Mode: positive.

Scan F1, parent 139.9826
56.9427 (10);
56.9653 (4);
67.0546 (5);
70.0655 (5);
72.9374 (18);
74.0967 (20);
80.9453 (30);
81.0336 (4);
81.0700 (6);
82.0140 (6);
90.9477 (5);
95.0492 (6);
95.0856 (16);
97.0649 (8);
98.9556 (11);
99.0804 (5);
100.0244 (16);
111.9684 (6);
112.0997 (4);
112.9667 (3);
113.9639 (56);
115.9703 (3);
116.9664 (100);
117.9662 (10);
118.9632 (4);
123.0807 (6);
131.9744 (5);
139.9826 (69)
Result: Reads as inorganic or metal-containing ion. RT 102 s.

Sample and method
Mass spectrometer: Q Exactive
Study design: Runs include samples, blanks and pooled QC mixes run before, during and after the sequence.
Run details: run type: blank
Data set: Laboratory UC Berkeley Metabolomics
Tags: metabolomics, LC/MS
Repository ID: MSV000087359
